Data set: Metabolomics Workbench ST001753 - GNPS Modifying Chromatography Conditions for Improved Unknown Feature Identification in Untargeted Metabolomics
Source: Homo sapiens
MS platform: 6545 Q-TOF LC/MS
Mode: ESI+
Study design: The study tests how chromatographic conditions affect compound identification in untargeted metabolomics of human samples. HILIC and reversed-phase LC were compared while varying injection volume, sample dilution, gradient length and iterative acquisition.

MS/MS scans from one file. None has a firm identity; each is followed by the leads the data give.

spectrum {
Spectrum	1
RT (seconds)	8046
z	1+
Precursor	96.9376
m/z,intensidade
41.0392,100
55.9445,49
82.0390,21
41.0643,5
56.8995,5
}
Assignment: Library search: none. Formula: undetermined.

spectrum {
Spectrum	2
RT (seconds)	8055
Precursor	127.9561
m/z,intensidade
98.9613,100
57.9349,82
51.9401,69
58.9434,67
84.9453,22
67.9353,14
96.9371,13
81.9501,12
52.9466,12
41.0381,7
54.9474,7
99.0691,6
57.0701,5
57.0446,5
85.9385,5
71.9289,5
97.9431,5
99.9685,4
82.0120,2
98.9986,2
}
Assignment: Reads as inorganic or metal-containing ion. Estimated probability 0.80.

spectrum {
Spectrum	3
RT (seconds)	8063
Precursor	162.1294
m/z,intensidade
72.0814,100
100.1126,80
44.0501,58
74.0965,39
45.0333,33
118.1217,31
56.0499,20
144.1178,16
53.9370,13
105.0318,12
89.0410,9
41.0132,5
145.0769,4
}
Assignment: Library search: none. Formula: undetermined. Losses from the precursor: H2O to 144.1178. Fragments with one fitting formula: 74.0965 C4H12N+, 56.0499 C3H6N+, 44.0501 C2H6N+.

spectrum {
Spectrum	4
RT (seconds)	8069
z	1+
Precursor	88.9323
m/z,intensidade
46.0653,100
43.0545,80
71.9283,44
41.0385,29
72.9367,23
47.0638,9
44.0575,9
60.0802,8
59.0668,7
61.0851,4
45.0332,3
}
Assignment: Reads as iron adduct ion (FeHO2+). Estimated probability 0.97.

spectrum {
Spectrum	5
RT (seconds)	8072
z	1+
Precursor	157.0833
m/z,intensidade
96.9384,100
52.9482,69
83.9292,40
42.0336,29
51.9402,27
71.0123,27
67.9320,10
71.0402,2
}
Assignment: Reads as inorganic or metal-containing ion. Estimated probability 0.80.

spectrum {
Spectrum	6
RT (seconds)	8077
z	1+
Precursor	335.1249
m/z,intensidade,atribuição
335.1243,100,precursor
89.0596,50,
91.0538,48,C7H7+
107.9643,42,
124.1164,16,
243.0894,14,
303.1369,10,
91.0983,2,
108.0104,2,
}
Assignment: Tentative composition C19H20NaO4+. Estimated probability 0.62.
Candidates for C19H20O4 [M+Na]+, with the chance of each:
Benzyl butyl phthalate, CCCCOC(=O)c1ccccc1C(=O)OCc1ccccc1 (0.49)
something else (0.51)

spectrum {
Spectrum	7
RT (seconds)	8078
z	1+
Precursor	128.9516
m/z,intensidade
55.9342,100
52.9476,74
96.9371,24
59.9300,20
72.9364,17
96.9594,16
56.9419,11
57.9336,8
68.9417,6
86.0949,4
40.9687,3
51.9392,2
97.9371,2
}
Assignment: Reads as inorganic or metal-containing ion. Estimated probability 0.80.

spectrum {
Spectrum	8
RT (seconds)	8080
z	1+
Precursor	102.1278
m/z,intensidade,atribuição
58.0646,100,C3H8N+ (C3H8 lost)
102.1268,72,precursor
46.0650,71,C2H8N+ (C4H8 lost)
74.0958,65,C4H12N+ (C2H4 lost)
72.0801,26,C4H10N+ (C2H6 lost)
44.0490,19,C2H6N+ (C4H10 lost)
57.0683,8,
41.0379,5,C3H5+ (C3H11N lost)
73.9356,3,
46.0278,3,
42.0327,2,
}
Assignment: [M+H]+ of C6H15N, probably Triethylamine, CCN(CC)CC. Class: Organonitrogen compounds. Estimated probability 0.80.
Candidates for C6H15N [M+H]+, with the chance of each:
Triethylamine, CCN(CC)CC (0.80)
something else (0.20)

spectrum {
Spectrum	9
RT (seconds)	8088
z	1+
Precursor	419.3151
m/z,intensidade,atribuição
71.0849,100,C5H11+
85.0995,73,
149.0235,72,C8H5O3+
100.1117,25,
43.0550,24,C3H7+
167.0317,20,
387.1294,13,
57.0689,12,C4H9+
108.0425,7,
74.0953,7,
221.8816,6,
337.2049,6,
121.0283,5,C7H5O2+
239.0776,5,
149.0738,5,
209.1141,4,
282.8853,4,
237.0805,3,
310.8027,3,
72.0884,2,
223.0524,2,
}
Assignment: Tentative composition C26H43O4+. This spectrum alone may not be enough to confirm it. Estimated probability 0.64.
Candidates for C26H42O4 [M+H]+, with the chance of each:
Diisononyl phthalate, CC(C)CCCCCCOC(=O)c1ccccc1C(=O)OCCCCCCC(C)C (0.16)
Maxacalcitol, C=C1C(=CC=C2CCCC3(C)C2CCC3C(C)OCCC(C)(C)O)CC(O)CC1O (0.12)
Bis(3,5,5-trimethylhexyl) phthalate, CC(CCOC(=O)c1ccccc1C(=O)OCCC(C)CC(C)(C)C)CC(C)(C)C (0.05)
Dinonyl phthalate, CCCCCCCCCOC(=O)c1ccccc1C(=O)OCCCCCCCCC (0.04)
something else (0.63)

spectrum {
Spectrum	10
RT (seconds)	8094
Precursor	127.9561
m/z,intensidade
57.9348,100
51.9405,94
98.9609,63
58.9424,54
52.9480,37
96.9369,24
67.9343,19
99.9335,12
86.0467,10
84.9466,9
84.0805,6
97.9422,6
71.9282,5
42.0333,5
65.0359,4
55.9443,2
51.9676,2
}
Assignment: Reads as inorganic or metal-containing ion. Estimated probability 0.80.

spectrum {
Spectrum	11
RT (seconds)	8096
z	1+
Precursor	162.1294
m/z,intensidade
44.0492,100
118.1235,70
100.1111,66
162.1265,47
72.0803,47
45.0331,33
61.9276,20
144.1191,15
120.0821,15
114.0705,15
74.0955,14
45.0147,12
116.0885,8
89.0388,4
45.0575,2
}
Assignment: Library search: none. Formula: undetermined. Losses from the precursor: H2O to 144.1191, C3H6 to 120.0821. Fragments with one fitting formula: 100.1111 C6H14N+, 74.0955 C4H12N+, 72.0803 C4H10N+, 44.0492 C2H6N+.

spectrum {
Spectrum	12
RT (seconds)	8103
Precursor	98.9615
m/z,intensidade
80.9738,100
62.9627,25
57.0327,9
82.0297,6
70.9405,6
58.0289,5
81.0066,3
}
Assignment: Reads as inorganic or metal-containing ion. Estimated probability 0.80.

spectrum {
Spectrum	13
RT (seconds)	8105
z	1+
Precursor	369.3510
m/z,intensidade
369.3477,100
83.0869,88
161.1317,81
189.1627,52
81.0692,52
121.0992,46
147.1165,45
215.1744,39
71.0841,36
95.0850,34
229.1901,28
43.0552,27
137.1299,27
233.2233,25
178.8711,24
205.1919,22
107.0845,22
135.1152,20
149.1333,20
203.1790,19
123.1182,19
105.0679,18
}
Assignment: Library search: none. Formula: undetermined. Fragments with one fitting formula: 161.1317 C12H17+, 147.1165 C11H15+, 107.0845 C8H11+, 95.0850 C7H11+, 81.0692 C6H9+.

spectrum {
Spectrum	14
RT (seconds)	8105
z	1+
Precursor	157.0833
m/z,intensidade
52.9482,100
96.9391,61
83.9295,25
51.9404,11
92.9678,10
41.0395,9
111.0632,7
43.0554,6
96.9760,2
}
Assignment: Reads as inorganic or metal-containing ion. Estimated probability 0.80.

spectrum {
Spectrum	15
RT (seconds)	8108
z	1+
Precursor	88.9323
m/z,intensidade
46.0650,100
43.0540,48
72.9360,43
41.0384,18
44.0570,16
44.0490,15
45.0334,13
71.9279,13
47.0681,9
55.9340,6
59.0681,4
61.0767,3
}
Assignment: Reads as iron adduct ion (FeHO2+). Estimated probability 0.97.

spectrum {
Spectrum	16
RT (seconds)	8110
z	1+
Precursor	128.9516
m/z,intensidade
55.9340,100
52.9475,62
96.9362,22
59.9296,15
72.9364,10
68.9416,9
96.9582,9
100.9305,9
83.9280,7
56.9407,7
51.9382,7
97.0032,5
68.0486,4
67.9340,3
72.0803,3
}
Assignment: Reads as inorganic or metal-containing ion. Estimated probability 0.80.

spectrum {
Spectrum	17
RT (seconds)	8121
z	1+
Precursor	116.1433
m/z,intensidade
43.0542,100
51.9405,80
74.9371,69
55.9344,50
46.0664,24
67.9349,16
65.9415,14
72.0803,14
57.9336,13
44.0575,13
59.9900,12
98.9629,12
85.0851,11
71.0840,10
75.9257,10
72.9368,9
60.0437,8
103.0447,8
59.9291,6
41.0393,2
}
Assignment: Ion C7H18N+, likely [M+H]+ of C7H17N; structure open. Some main peaks are unassigned, so the spectrum may be mixed.

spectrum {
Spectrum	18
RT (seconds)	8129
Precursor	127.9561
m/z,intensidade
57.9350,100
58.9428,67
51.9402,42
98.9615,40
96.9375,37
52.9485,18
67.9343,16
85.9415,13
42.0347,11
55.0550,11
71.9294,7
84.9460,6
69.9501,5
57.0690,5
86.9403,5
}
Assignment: Reads as inorganic or metal-containing ion. Estimated probability 0.80.

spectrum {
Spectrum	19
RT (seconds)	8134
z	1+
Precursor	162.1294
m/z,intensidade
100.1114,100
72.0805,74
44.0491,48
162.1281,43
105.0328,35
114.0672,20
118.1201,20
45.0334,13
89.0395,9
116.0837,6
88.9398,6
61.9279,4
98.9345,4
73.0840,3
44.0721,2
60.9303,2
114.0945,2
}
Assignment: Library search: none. Formula: undetermined. Fragments with one fitting formula: 100.1114 C6H14N+, 72.0805 C4H10N+, 44.0491 C2H6N+.

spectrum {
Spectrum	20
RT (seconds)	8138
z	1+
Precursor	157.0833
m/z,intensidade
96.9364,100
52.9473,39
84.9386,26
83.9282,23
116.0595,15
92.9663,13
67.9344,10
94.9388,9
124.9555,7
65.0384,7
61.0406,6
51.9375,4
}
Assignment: Reads as inorganic or metal-containing ion. Estimated probability 0.80.

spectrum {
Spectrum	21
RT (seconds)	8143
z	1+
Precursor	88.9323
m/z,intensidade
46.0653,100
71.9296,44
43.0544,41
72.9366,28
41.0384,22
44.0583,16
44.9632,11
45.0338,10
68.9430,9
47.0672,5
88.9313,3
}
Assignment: Reads as iron adduct ion (FeHO2+). Estimated probability 0.97.

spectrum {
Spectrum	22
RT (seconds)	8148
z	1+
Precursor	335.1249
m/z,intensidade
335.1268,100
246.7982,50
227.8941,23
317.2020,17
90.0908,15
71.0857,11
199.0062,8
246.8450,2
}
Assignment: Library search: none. Formula: undetermined. Fragments with one fitting formula: 90.0908 C4H12NO+, 71.0857 C5H11+.
